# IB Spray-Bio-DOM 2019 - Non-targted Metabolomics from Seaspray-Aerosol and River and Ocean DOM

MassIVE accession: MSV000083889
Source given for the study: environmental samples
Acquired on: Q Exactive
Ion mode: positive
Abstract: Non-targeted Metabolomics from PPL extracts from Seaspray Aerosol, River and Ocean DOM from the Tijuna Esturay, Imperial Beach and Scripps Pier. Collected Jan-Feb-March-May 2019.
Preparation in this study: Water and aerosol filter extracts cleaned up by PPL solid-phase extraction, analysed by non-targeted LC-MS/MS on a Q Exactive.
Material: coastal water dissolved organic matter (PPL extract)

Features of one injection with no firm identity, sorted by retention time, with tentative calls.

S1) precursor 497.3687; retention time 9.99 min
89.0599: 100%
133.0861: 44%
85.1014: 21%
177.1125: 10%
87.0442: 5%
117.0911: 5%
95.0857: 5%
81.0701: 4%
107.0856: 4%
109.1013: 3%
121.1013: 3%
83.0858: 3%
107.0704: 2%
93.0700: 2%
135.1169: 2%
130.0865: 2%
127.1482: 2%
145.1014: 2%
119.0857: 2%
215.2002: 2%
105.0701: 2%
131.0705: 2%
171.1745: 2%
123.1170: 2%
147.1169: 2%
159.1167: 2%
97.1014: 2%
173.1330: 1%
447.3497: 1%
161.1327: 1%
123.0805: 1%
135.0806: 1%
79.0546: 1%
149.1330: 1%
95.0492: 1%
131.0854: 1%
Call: [M+H]+ of C25H52O9; a weak lead is CCCCCCCCCOCCOCCOCCOCCOCCOCCOCCOCCO or something close to it.
Possible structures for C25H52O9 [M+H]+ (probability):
  CCCCCCCCCOCCOCCOCCOCCOCCOCCOCCOCCO: 26%
  other: 74%

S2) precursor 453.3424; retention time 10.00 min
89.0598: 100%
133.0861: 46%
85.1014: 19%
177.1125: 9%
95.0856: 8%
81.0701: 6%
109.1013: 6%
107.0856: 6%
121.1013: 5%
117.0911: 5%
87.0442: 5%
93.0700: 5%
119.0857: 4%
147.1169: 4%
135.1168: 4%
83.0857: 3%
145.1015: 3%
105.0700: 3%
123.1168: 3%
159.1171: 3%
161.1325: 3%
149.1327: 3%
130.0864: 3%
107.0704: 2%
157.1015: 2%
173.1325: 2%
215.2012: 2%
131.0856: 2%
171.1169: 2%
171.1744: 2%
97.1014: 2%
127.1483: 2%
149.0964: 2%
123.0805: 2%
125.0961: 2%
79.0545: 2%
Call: [M+H]+ of C23H48O8; a weak lead is CCCCCCCCCOCCOCCOCCOCCOCCOCCOCCO or something close to it.
Possible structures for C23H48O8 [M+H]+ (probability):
  CCCCCCCCCOCCOCCOCCOCCOCCOCCOCCO: 20%
  other: 80%

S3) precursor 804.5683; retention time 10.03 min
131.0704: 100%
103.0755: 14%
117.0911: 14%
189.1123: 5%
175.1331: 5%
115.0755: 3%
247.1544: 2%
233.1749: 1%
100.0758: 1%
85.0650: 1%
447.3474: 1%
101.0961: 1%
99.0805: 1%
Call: C39H82NO15+; most likely C39H78O15 as [M+NH4]+. No structure assigned.
Possible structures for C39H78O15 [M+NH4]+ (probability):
  CC(O)COC(C)COC(C)COC(C)COC(C)COC(C)COC(C)COC(C)COC(C)COC(C)COC(C)COC(C)COC(C)C(=O)O (in silico): 7%
  CC(O)COC(C)COC(C)COC(C)COC(C)COC(C)COC(C)COC(C)COC(C)COC(C)COC(C)COC(C)COCCC(=O)O: 6%
  other: 87%

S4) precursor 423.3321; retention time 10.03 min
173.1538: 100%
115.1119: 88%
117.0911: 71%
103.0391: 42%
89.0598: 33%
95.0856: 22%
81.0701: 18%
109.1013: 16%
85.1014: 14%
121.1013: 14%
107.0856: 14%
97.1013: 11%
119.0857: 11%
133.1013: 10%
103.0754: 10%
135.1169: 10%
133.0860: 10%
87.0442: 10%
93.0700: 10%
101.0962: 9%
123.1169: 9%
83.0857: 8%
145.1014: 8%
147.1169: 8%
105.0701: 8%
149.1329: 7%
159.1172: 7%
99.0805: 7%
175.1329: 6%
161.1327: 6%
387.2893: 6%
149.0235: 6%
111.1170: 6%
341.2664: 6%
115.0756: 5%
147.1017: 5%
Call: C22H47O7+; most likely C22H46O7 as [M+H]+. No structure assigned.
Possible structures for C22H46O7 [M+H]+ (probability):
  CCCCOCC(C)OCC(C)OCC(C)OCC(C)OCC(C)OCC(C)O: 10%
  CC(C)COC(C)COC(C)COC(C)COC(C)COC(C)COC(C)CO: 7%
  CCCCOC(C)COC(C)COC(C)COC(C)COC(C)COC(C)CO: 6%
  other: 77%

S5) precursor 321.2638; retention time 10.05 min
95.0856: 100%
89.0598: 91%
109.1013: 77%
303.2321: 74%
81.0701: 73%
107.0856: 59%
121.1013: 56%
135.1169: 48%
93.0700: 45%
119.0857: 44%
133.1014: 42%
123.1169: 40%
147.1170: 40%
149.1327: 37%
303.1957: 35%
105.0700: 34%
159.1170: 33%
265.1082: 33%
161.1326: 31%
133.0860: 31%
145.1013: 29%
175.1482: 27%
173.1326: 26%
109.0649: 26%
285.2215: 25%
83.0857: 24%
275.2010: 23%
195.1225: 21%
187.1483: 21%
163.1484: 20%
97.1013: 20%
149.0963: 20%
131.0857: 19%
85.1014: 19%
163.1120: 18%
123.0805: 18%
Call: C17H37O5+; most likely C17H36O5 as [M+H]+. No structure assigned. Likely class: Organooxygen compounds. This scan alone may not settle the call.
Possible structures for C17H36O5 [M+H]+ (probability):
  2-[2-[2-(2-nonoxyethoxy)ethoxy]ethoxy]ethanol, CCCCCCCCCOCCOCCOCCOCCO: 44%
  2-[2-[2-[2-(7-methyloctoxy)ethoxy]ethoxy]ethoxy]ethanol, CC(C)CCCCCCOCCOCCOCCOCCO: 4%
  2-[2-[2-[2-(2-methyloctoxy)ethoxy]ethoxy]ethoxy]ethanol, CCCCCCC(C)COCCOCCOCCOCCO: 3%
  2-[2-[2-[2-(3-methyloctoxy)ethoxy]ethoxy]ethoxy]ethanol, CCCCCC(C)CCOCCOCCOCCOCCO: 3%
  2-[2-[2-[2-(6-methyloctoxy)ethoxy]ethoxy]ethoxy]ethanol, CCC(C)CCCCCOCCOCCOCCOCCO: 3%
  other: 43%

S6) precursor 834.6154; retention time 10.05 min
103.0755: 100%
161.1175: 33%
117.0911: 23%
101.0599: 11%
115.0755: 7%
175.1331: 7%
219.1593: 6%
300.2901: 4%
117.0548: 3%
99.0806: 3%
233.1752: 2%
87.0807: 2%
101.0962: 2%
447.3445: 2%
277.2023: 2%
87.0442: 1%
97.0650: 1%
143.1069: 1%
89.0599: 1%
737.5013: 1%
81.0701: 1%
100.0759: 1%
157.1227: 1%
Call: Best ion formula, uncertain: C41H88NO15+.
Possible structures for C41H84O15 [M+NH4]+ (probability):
  CCOCC(O)COC(C)COC(C)COC(C)COC(C)COC(C)COC(C)COC(C)COC(C)COC(C)COC(C)COC(C)COC(C)CO: 11%
  CC(O)COC(C)COC(C)COC(C)COC(C)COC(C)COC(C)COC(C)COC(C)COC(C)COC(C)COC(C)COC(C)COCCO (in silico): 9%
  CC(CO)OCC(C)OCC(C)OCC(C)OCC(C)OCC(C)OCC(C)OCC(C)OCC(C)OCC(C)OCC(C)OCC(C)OCC(C)OCCO (in silico): 4%
  other: 76%

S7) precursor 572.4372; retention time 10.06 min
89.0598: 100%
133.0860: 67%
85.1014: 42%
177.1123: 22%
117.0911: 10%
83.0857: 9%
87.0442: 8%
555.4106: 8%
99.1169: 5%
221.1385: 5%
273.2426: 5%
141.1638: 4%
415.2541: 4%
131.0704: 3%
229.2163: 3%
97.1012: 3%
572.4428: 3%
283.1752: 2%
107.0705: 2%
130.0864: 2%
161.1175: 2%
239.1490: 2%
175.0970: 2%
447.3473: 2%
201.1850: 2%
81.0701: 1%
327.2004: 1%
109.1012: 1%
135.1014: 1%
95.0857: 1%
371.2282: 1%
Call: [M+NH4]+ of C28H58O10; a weak lead is CCCCCCCCCCOCCOCCOCCOCCOCCOCCOCCOCCOCCO or something close to it. Likely class: Organooxygen compounds.
Possible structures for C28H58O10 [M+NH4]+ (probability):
  CCCCCCCCCCOCCOCCOCCOCCOCCOCCOCCOCCOCCO: 56%
  CC(C)CCCCCCCOCCOCCOCCOCCOCCOCCOCCOCCOCCO: 3%
  other: 41%

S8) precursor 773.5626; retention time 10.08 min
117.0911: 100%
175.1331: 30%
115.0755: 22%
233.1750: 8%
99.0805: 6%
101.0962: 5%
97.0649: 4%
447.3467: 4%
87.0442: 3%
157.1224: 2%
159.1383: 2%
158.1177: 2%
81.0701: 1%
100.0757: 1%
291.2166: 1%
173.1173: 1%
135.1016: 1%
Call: Tentatively CC(O)COC(C)COC(C)COC(C)COC(C)COC(C)COC(C)COC(C)COC(C)COC(C)COC(C)COC(C)COC(C)CO (C39H80O14, [M+H]+). Likely class: Organooxygen compounds.
Possible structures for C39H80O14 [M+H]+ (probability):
  CC(O)COC(C)COC(C)COC(C)COC(C)COC(C)COC(C)COC(C)COC(C)COC(C)COC(C)COC(C)COC(C)CO: 65%
  other: 35%

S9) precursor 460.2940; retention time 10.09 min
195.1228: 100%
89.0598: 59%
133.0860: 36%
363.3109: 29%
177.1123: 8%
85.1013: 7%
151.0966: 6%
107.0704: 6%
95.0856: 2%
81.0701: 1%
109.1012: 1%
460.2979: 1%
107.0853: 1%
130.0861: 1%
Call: [M+NH4]+ of C20H42O8S; probably CCCCCCCCCCCCOCCOCCOCCOCCOS(=O)(=O)O or a near isomer. Likely class: Organic sulfuric acids and derivatives.
Possible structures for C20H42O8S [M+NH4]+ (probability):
  CCCCCCCCCCCCOCCOCCOCCOCCOS(=O)(=O)O: 74%
  other: 26%

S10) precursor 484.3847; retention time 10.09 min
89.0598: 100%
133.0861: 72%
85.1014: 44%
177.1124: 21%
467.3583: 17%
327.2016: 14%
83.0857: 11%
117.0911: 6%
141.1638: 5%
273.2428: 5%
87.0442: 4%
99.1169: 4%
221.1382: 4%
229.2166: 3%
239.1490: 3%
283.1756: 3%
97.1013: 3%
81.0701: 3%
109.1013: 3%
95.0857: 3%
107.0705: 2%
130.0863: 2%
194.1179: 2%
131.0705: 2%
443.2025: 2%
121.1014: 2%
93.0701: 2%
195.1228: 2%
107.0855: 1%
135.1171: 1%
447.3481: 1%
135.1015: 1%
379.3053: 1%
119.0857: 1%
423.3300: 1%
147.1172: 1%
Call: [M+NH4]+ of C24H50O8; a weak lead is CCCCCCCCCCOCCOCCOCCOCCOCCOCCOCCO or something close to it.
Possible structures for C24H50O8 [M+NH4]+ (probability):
  CCCCCCCCCCOCCOCCOCCOCCOCCOCCOCCO: 65%
  other: 35%

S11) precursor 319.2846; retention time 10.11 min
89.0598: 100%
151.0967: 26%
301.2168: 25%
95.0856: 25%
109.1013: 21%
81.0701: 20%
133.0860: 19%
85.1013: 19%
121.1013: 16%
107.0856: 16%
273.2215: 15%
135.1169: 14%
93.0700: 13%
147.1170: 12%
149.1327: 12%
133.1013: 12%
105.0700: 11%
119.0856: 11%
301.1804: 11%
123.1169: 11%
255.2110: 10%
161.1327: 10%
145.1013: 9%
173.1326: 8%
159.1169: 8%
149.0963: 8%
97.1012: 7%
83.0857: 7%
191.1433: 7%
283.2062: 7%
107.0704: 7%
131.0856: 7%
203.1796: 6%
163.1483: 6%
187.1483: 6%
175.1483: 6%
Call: [M+H]+ of C18H38O4; a weak lead is Triethylene Glycol Monododecyl Ether, CCCCCCCCCCCCOCCOCCOCCO or something close to it.

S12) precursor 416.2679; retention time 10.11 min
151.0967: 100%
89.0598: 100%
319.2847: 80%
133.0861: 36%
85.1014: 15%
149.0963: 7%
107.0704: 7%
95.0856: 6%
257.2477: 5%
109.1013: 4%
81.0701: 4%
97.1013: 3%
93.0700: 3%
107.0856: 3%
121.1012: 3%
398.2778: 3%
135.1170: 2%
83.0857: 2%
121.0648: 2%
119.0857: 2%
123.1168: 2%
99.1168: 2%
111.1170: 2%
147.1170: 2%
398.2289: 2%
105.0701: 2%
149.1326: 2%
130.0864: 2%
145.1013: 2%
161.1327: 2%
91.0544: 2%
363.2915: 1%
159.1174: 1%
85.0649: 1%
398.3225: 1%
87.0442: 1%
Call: [M+NH4]+ of C18H38O7S; a weak lead is 2-[2-(2-dodecoxyethoxy)ethoxy]ethyl hydrogen sulfate, CCCCCCCCCCCCOCCOCCOCCOS(=O)(=O)O or something close to it. Likely class: Organic sulfuric acids and derivatives.
Possible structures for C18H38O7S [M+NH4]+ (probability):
  2-[2-(2-dodecoxyethoxy)ethoxy]ethyl hydrogen sulfate, CCCCCCCCCCCCOCCOCCOCCOS(=O)(=O)O: 69%
  other: 31%

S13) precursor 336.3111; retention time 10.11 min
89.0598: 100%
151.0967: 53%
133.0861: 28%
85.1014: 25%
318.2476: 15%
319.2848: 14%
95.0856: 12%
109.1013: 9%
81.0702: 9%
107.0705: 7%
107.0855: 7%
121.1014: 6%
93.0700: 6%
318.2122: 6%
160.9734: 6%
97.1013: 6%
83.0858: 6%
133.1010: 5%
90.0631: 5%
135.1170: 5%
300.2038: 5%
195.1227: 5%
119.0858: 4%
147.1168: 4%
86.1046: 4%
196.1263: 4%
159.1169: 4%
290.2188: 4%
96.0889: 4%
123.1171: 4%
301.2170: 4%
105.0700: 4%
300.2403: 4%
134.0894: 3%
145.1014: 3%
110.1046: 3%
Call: [M+NH4]+ of C18H38O4; a weak lead is Triethylene Glycol Monododecyl Ether, CCCCCCCCCCCCOCCOCCOCCO or something close to it.
Possible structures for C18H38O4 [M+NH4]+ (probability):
  Triethylene Glycol Monododecyl Ether, CCCCCCCCCCCCOCCOCCOCCO: 50%
  2-[2-[2-(3-methylundecoxy)ethoxy]ethoxy]ethanol, CCCCCCCCC(C)CCOCCOCCOCCO: 3%
  other: 47%

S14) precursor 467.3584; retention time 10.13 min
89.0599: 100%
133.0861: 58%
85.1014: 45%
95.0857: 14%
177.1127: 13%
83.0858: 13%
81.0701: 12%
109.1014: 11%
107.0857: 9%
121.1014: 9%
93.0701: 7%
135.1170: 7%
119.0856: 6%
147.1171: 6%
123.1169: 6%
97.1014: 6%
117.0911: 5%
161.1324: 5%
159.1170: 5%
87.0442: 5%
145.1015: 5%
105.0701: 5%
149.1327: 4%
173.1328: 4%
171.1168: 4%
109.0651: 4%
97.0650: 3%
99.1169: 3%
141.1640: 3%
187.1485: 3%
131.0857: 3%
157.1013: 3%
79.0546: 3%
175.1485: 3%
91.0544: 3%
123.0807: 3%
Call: Best ion formula, uncertain: C24H51O8+. Another ion of the same compound would help confirm this.

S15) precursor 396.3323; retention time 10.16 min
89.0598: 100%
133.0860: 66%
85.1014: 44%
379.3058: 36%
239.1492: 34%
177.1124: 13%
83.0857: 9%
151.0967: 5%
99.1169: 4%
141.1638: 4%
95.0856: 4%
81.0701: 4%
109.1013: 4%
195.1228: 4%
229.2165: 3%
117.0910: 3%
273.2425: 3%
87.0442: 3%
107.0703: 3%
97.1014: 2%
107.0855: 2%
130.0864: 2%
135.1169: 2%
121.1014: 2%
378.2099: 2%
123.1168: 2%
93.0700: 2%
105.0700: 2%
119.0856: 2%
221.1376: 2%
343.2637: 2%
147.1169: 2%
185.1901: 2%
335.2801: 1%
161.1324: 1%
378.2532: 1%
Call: [M+NH4]+ of C20H42O6; a weak lead is 2-[2-[2-[2-(2-decoxyethoxy)ethoxy]ethoxy]ethoxy]ethanol, CCCCCCCCCCOCCOCCOCCOCCOCCO or something close to it. Likely class: Organooxygen compounds.
Possible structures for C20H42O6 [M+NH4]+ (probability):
  2-[2-[2-[2-(2-decoxyethoxy)ethoxy]ethoxy]ethoxy]ethanol, CCCCCCCCCCOCCOCCOCCOCCOCCO: 50%
  CCCCC(C)CCCCOCCOCCOCCOCCOCCO: 6%
  CCCCCCC(C)CCOCCOCCOCCOCCOCCO: 5%
  CC(C)CCCCCCCOCCOCCOCCOCCOCCO: 4%
  CCCCCC(C)CCCOCCOCCOCCOCCOCCO: 4%
  other: 31%
